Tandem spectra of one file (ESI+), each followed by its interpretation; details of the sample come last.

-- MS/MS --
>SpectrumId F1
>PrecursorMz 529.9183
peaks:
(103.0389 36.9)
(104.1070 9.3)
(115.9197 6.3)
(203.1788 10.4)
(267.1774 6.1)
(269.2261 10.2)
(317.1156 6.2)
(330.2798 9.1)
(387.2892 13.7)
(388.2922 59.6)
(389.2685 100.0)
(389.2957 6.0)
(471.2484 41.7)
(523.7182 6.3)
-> No annotation. The spectrum may be mixed. Eluted at 4.4 min. Collision energy 23.

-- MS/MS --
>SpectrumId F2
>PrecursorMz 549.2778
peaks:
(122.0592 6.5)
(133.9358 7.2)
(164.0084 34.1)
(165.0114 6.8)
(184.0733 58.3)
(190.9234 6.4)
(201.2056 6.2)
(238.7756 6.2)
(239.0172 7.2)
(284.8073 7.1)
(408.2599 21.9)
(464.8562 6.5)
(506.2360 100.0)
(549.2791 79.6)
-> Composition C27H44NNaO7P+; not identified further. What was isolated is the M+1 isotope of that ion. Eluted at 4.2 min. Collision energy 23.

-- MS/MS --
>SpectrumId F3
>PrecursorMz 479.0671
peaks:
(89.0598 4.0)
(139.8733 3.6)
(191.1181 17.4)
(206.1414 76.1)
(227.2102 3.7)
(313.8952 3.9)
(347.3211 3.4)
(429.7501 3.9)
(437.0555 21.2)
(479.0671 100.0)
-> [M+H]+ of C18H19BrN6O5; best candidate, uncertain: CCN(CC)c1ccc(N=Nc2c(Br)cc([N+](=O)[O-])cc2[N+](=O)[O-])c(NC(C)=O)c1. Likely class: Benzene and substituted derivatives. Eluted at 4.3 min. Collision energy 23.
Possible structures for C18H19BrN6O5 [M+H]+ (probability): CCN(CC)c1ccc(N=Nc2c(Br)cc([N+](=O)[O-])cc2[N+](=O)[O-])c(NC(C)=O)c1 58%; other 42%

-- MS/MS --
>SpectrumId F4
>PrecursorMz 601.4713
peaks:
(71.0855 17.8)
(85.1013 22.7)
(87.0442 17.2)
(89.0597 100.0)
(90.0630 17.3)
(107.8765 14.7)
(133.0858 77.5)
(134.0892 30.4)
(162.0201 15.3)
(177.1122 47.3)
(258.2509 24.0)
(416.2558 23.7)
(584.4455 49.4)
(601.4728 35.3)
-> Tentatively Polidocanol, CCCCCCCCCCCCOCCOCCOCCOCCOCCOCCOCCOCCOCCO or a related isomer (C30H62O10, [M+NH4]+). Likely class: Organooxygen compounds. What was isolated is the M+1 isotope of that ion. Eluted at 4.4 min. Collision energy 23.

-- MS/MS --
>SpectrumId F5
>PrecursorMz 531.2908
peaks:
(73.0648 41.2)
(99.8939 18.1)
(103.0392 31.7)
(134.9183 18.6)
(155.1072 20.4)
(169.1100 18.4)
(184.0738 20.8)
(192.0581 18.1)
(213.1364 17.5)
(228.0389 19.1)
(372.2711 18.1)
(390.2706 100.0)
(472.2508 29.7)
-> Ion formula probably C26H45NO8P+. What was isolated is the M+1 isotope of that ion. Eluted at 4.4 min. Collision energy 23.

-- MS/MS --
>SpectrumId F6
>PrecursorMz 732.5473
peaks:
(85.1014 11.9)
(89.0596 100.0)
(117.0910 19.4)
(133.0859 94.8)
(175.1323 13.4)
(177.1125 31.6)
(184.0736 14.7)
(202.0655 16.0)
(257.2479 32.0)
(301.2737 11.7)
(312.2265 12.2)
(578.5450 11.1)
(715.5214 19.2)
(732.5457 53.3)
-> Tentatively CCCCCCCCCCCCOCCOCCOCCOCCOCCOCCOCCOCCOCCOCCOCCOCCO or a related isomer (C36H74O13, [M+NH4]+). Likely class: Organooxygen compounds. Eluted at 4.3 min. Collision energy 23.
Possible structures for C36H74O13 [M+NH4]+ (probability): CCCCCCCCCCCCOCCOCCOCCOCCOCCOCCOCCOCCOCCOCCOCCOCCO 50%; other 50%

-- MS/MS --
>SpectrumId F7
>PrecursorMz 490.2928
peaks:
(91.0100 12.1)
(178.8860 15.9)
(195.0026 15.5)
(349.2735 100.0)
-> Ion formula probably C24H45NO7P+. Likely class: Glycerophospholipids. This ion alone may not settle the call. Eluted at 4.2 min. Collision energy 23.

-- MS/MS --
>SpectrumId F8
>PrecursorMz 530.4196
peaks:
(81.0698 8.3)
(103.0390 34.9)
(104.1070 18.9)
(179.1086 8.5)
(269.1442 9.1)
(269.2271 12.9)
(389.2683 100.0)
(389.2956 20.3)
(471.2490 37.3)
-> No confident match or formula. The spectrum may be mixed. Eluted at 4.5 min. Collision energy 23.

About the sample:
Organism or sample type: Homo sapiens
Mass spectrometer: Thermo Orbitrap Exploris 240
Material: cultured fibroblast cells
Strain: HFF-hTERT fibroblasts
Treatment: HCMV infection (TB40/E-GFP)
Time: 48 hours post infection
Study: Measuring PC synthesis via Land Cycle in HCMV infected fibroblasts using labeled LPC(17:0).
